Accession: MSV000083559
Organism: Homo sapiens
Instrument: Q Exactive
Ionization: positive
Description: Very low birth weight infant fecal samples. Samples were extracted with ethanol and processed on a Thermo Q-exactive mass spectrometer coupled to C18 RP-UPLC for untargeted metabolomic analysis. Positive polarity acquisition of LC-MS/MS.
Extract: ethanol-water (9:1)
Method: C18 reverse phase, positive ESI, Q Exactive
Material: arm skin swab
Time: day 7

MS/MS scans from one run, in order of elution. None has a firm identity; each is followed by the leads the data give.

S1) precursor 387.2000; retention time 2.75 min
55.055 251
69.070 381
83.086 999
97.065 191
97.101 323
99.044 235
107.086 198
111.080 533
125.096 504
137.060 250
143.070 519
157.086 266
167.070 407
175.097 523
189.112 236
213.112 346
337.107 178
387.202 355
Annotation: Ion C19H31O8+, likely [M+H]+ of C19H30O8; structure open. A better scan would help confirm this. Confidence 0.70.
Peaks:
  55.055 = C4H7+
  69.070 = C5H9+
  83.086 = C6H11+
  97.065 = C6H9O+
  97.101 = C7H13+
  99.044 = C5H7O2+
  107.086 = C8H11+
  111.080 = C7H11O+
  137.060 = C8H9O2+
  143.070 = C7H11O3+
  157.086 = C8H13O3+
  167.070 = C9H11O3+
  175.097 = C8H15O4+
  189.112 = C9H17O4+
  213.112 = C11H17O4+
  387.202 = C19H31O8+ precursor

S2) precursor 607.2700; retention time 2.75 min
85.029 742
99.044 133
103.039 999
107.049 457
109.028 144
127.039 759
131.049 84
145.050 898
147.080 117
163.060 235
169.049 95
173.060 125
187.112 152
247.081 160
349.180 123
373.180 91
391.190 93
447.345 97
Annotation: Ion C31H43O12+, likely [M+H]+ of C31H42O12; structure open. Confidence 0.89.
Chance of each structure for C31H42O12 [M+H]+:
  CC(O)(CC(=O)O)CC(=O)OCC1OC(OC(CCCCc2ccc(O)cc2)CCc2ccc(O)cc2)C(O)C(O)C1O (in silico): 0.13
  something else: 0.87
Peaks:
  85.029 = C4H5O2+
  99.044 = C5H7O2+
  103.039 = C4H7O3+
  107.049 = C7H7O+
  109.028 = C6H5O2+
  127.039 = C6H7O3+
  131.049 = C9H7O+
  145.050 = C6H9O4+
  147.080 = C10H11O+
  163.060 = C6H11O5+
  169.049 = C8H9O4+
  173.060 = C11H9O2+
  187.112 = C13H15O+
  247.081 = C10H15O7+
  349.180 = C23H25O3+

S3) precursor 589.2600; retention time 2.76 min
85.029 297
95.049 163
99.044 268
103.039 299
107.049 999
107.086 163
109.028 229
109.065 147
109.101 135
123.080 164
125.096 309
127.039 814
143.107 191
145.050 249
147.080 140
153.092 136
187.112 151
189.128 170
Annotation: Tentative composition C31H41O11+. A better scan would help confirm this. Confidence 0.81.
Peaks:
  85.029 = C4H5O2+
  95.049 = C6H7O+
  99.044 = C5H7O2+
  103.039 = C4H7O3+
  107.049 = C7H7O+
  107.086 = C8H11+
  109.028 = C6H5O2+
  109.065 = C7H9O+
  109.101 = C8H13+
  127.039 = C6H7O3+
  143.107 = C8H15O2+
  145.050 = C6H9O4+
  147.080 = C10H11O+
  153.092 = C9H13O2+
  187.112 = C13H15O+
  189.128 = C13H17O+

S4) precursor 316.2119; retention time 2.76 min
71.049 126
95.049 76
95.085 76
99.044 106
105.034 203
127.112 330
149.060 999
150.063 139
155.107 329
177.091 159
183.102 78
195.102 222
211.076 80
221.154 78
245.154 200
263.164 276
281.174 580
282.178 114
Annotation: Ion C16H30NO5+, likely [M+NH4]+ of C16H26O5; structure open. Confidence 0.78.
Peaks:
  71.049 = C4H7O+
  95.049 = C6H7O+
  95.085 = C7H11+
  99.044 = C5H7O2+
  105.034 = C7H5O+
  127.112 = C8H15O+
  149.060 = C9H9O2+
  155.107 = C9H15O2+
  183.102 = C10H15O3+
  221.154 = C14H21O2+
  245.154 = C16H21O2+
  263.164 = C16H23O3+
  281.174 = C16H25O4+

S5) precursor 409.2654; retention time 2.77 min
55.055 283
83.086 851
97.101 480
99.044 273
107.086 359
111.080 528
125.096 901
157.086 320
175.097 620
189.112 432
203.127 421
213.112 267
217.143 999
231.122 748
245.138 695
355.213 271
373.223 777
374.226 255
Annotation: Small ions: 107.086 C8H11+, 97.101 C7H13+, 83.086 C6H11+, 55.055 C4H7+.

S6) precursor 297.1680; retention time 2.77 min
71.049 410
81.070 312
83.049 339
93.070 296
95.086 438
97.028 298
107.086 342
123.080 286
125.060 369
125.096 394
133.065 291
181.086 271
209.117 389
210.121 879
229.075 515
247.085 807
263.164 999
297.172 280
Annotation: Tentative composition C16H25O5+. This ion alone may not settle the call. Confidence 0.58.
Peaks:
  71.049 = C4H7O+
  81.070 = C6H9+
  83.049 = C5H7O+
  93.070 = C7H9+
  95.086 = C7H11+
  97.028 = C5H5O2+
  107.086 = C8H11+
  125.060 = C7H9O2+
  133.065 = C9H9O+
  181.086 = C10H13O3+
  209.117 = C12H17O3+
  297.172 = C16H25O5+ precursor

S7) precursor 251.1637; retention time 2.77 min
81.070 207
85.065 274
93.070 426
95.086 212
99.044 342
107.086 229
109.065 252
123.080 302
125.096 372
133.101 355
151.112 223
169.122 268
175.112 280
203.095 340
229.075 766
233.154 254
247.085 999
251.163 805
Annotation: Ion C15H23O3+, likely [M+H]+ of C15H22O3; structure open. Confidence 0.84.
Peaks:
  81.070 = C6H9+
  85.065 = C5H9O+
  93.070 = C7H9+
  95.086 = C7H11+
  99.044 = C5H7O2+
  107.086 = C8H11+
  109.065 = C7H9O+
  133.101 = C10H13+
  151.112 = C10H15O+
  169.122 = C10H17O2+
  175.112 = C12H15O+
  233.154 = C15H21O2+
  251.163 = C15H23O3+ precursor

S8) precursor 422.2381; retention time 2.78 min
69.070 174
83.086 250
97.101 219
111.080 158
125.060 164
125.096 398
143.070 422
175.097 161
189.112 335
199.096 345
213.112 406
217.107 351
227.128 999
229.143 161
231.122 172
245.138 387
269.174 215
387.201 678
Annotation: Tentative composition C19H36NO9+.
Peaks:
  69.070 = C5H9+
  83.086 = C6H11+
  97.101 = C7H13+
  111.080 = C7H11O+
  125.060 = C7H9O2+
  143.070 = C7H11O3+
  175.097 = C8H15O4+
  189.112 = C9H17O4+
  199.096 = C10H15O4+
  213.112 = C11H17O4+
  217.107 = C10H17O5+
  227.128 = C12H19O4+
  229.143 = C12H21O4+
  231.122 = C11H19O5+
  245.138 = C12H21O5+
  269.174 = C15H25O4+
  387.201 = C19H31O8+

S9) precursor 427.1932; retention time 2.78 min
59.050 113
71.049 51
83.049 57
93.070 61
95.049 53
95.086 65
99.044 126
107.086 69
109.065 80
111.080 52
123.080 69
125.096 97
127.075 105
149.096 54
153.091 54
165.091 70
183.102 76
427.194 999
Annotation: Tentative composition C19H32NaO9+. This ion alone may not settle the call. Confidence 0.51.
Peaks:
  59.050 = C3H7O+
  71.049 = C4H7O+
  83.049 = C5H7O+
  93.070 = C7H9+
  95.049 = C6H7O+
  95.086 = C7H11+
  99.044 = C5H7O2+
  107.086 = C8H11+
  109.065 = C7H9O+
  111.080 = C7H11O+
  127.075 = C7H11O2+
  149.096 = C10H13O+
  153.091 = C9H13O2+
  165.091 = C10H13O2+
  183.102 = C10H15O3+
  427.194 = C19H32NaO9+ precursor

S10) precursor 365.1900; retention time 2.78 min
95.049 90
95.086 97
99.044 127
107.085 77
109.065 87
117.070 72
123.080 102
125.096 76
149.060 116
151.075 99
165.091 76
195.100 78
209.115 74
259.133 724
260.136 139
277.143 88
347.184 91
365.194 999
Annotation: Tentative composition C18H30NaO6+. Confidence 0.67.
Peaks:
  95.049 = C6H7O+
  95.086 = C7H11+
  99.044 = C5H7O2+
  107.085 = C8H11+
  109.065 = C7H9O+
  117.070 = C9H9+
  149.060 = C9H9O2+
  151.075 = C9H11O2+
  165.091 = C10H13O2+
  195.100 = C9H16NaO3+
  209.115 = C10H18NaO3+
  259.133 = C16H19O3+
  347.184 = C18H28NaO5+
  365.194 = C18H30NaO6+ precursor

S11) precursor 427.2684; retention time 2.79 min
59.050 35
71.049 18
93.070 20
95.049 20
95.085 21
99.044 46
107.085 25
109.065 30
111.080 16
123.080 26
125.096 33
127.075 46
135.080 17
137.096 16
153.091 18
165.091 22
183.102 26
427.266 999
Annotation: Tentative composition C21H40NaO7+. This ion alone may not settle the call. Confidence 0.64.
Peaks:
  59.050 = C3H7O+
  71.049 = C4H7O+
  93.070 = C7H9+
  95.049 = C6H7O+
  95.085 = C7H11+
  99.044 = C5H7O2+
  107.085 = C8H11+
  109.065 = C7H9O+
  111.080 = C7H11O+
  127.075 = C7H11O2+
  135.080 = C9H11O+
  137.096 = C9H13O+
  153.091 = C9H13O2+
  165.091 = C10H13O2+
  183.102 = C10H15O3+
  427.266 = C21H40NaO7+ precursor

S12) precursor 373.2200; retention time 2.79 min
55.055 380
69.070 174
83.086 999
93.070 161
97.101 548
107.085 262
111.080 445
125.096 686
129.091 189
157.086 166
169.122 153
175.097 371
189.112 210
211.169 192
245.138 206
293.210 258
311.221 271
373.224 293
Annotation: Ion C19H33O7+, likely [M+H]+ of C19H32O7; structure open. Confidence 0.71.
Peaks:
  55.055 = C4H7+
  69.070 = C5H9+
  83.086 = C6H11+
  93.070 = C7H9+
  97.101 = C7H13+
  107.085 = C8H11+
  111.080 = C7H11O+
  129.091 = C7H13O2+
  157.086 = C8H13O3+
  169.122 = C10H17O2+
  175.097 = C8H15O4+
  189.112 = C9H17O4+
  211.169 = C13H23O2+
  245.138 = C12H21O5+
  293.210 = C18H29O3+
  311.221 = C18H31O4+
  373.224 = C19H33O7+ precursor

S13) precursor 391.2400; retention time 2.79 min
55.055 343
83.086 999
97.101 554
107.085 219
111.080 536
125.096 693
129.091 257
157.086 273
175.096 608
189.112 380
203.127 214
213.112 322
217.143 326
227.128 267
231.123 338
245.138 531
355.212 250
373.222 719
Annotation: Small ions: 107.085 C8H11+, 97.101 C7H13+, 83.086 C6H11+, 55.055 C4H7+.

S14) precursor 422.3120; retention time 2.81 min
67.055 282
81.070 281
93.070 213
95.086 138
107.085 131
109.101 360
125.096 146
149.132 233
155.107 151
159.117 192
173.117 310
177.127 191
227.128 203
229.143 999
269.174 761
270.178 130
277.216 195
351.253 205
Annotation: Probably MG 18:1;O3, C21H40O7, as [M+NH4]+. Confidence 0.73.
Peaks:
  67.055 = C5H7+
  81.070 = C6H9+
  93.070 = C7H9+
  95.086 = C7H11+
  107.085 = C8H11+
  109.101 = C8H13+
  149.132 = C11H17+
  155.107 = C9H15O2+
  159.117 = C12H15+
  173.117 = C9H17O3+
  177.127 = C12H17O+
  227.128 = C12H19O4+
  229.143 = C12H21O4+
  277.216 = C18H29O2+
  351.253 = C21H35O4+

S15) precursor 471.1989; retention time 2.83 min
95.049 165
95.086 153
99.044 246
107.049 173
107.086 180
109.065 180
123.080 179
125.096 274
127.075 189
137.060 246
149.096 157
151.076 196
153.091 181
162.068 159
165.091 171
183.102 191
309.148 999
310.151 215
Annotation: Tentative composition C26H31O8+. A better scan would help confirm this. Confidence 0.70.
Peaks:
  95.049 = C6H7O+
  95.086 = C7H11+
  99.044 = C5H7O2+
  107.049 = C7H7O+
  107.086 = C8H11+
  109.065 = C7H9O+
  127.075 = C7H11O2+
  137.060 = C8H9O2+
  149.096 = C10H13O+
  151.076 = C9H11O2+
  153.091 = C9H13O2+
  162.068 = C10H10O2+•
  165.091 = C10H13O2+
  183.102 = C10H15O3+
  309.148 = C20H21O3+

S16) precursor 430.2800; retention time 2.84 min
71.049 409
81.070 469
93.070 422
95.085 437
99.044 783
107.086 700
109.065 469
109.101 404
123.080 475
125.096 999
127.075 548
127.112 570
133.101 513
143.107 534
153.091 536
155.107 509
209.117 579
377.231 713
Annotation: Ion C22H40NO7+, likely [M+NH4]+ of C22H36O7; structure open. Confidence 0.88.
Peaks:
  71.049 = C4H7O+
  81.070 = C6H9+
  93.070 = C7H9+
  95.085 = C7H11+
  99.044 = C5H7O2+
  107.086 = C8H11+
  109.065 = C7H9O+
  109.101 = C8H13+
  127.075 = C7H11O2+
  127.112 = C8H15O+
  133.101 = C10H13+
  143.107 = C8H15O2+
  153.091 = C9H13O2+
  155.107 = C9H15O2+
  209.117 = C12H17O3+
  377.231 = C22H33O5+

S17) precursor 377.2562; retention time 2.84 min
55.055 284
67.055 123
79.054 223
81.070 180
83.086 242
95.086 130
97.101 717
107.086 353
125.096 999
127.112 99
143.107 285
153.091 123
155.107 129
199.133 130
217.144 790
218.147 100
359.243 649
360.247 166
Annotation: Tentative composition C19H37O7+.
Peaks:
  55.055 = C4H7+
  67.055 = C5H7+
  79.054 = C6H7+
  81.070 = C6H9+
  83.086 = C6H11+
  95.086 = C7H11+
  97.101 = C7H13+
  107.086 = C8H11+
  127.112 = C8H15O+
  143.107 = C8H15O2+
  153.091 = C9H13O2+
  155.107 = C9H15O2+
  199.133 = C11H19O3+
  217.144 = C11H21O4+
  359.243 = C19H35O6+

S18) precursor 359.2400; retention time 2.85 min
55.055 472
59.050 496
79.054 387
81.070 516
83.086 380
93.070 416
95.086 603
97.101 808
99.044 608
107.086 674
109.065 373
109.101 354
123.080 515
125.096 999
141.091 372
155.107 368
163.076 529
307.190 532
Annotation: Formula candidates: C19H35O6+, score 0.29. Small ions: 109.101 C8H13+, 107.086 C8H11+, 97.101 C7H13+, 95.086 C7H11+, 93.070 C7H9+, 83.086 C6H11+, 81.070 C6H9+, 79.054 C6H7+, 59.050 C3H7O+, 55.055 C4H7+.

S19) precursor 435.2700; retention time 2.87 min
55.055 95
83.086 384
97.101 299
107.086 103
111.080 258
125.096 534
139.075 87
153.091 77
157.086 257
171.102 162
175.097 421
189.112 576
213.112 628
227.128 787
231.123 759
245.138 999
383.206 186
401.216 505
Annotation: Formula candidates: C20H39N2O8+, score 0.10. Small ions: 107.086 C8H11+, 97.101 C7H13+, 83.086 C6H11+, 55.055 C4H7+.

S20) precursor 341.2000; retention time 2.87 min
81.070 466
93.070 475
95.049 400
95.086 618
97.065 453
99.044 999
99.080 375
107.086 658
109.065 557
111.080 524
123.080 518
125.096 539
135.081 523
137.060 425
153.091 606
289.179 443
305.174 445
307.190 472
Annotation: Small ions: 107.086 C8H11+, 95.086 C7H11+, 93.070 C7H9+, 81.070 C6H9+.

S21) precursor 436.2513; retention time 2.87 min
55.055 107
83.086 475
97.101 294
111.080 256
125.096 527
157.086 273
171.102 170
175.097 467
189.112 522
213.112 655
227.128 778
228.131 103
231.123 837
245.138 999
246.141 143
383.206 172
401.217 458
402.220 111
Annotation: Tentative composition C20H38NO9+.
Peaks:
  55.055 = C4H7+
  83.086 = C6H11+
  97.101 = C7H13+
  111.080 = C7H11O+
  157.086 = C8H13O3+
  171.102 = C9H15O3+
  175.097 = C8H15O4+
  189.112 = C9H17O4+
  213.112 = C11H17O4+
  227.128 = C12H19O4+
  231.123 = C11H19O5+
  245.138 = C12H21O5+
  383.206 = C20H31O7+
  401.217 = C20H33O8+

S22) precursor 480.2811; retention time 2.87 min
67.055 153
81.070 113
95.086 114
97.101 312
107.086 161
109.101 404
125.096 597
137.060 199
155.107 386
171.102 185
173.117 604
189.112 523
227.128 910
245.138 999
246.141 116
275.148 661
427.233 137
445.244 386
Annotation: Tentative composition C22H42NO10+.
Peaks:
  67.055 = C5H7+
  81.070 = C6H9+
  95.086 = C7H11+
  97.101 = C7H13+
  107.086 = C8H11+
  109.101 = C8H13+
  137.060 = C8H9O2+
  155.107 = C9H15O2+
  171.102 = C9H15O3+
  173.117 = C9H17O3+
  189.112 = C9H17O4+
  227.128 = C12H19O4+
  245.138 = C12H21O5+
  275.148 = C13H23O6+
  427.233 = C22H35O8+
  445.244 = C22H37O9+

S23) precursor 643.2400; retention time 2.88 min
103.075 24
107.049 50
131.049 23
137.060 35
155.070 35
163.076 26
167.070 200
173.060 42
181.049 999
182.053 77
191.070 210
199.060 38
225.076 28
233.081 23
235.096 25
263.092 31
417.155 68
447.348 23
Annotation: Ion C33H39O13+, likely [M+H]+ of C33H38O13; structure open. Class: Furanoid lignans. A better scan would help confirm this. Confidence 0.75.
Peaks:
  107.049 = C7H7O+
  167.070 = C9H11O3+
  173.060 = C11H9O2+
  181.049 = C9H9O4+
  191.070 = C11H11O3+
  417.155 = C22H25O8+

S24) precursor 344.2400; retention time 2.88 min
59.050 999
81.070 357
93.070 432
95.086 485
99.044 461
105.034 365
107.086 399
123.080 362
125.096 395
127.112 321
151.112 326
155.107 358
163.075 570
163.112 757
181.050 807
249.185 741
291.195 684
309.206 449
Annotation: Small ions: 107.086 C8H11+, 95.086 C7H11+, 93.070 C7H9+, 81.070 C6H9+, 59.050 C3H7O+.

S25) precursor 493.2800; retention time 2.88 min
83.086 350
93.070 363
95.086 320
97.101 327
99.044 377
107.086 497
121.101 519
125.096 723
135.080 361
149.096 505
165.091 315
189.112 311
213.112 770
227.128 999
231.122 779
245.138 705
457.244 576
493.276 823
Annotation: Tentative composition C27H41O8+. A better scan would help confirm this. Confidence 0.71.
Peaks:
  83.086 = C6H11+
  93.070 = C7H9+
  95.086 = C7H11+
  97.101 = C7H13+
  99.044 = C5H7O2+
  107.086 = C8H11+
  135.080 = C9H11O+
  149.096 = C10H13O+
  165.091 = C10H13O2+
  189.112 = C9H17O4+
  213.112 = C11H17O4+
  227.128 = C12H19O4+
  231.122 = C11H19O5+
  245.138 = C12H21O5+
  493.276 = C27H41O8+ precursor
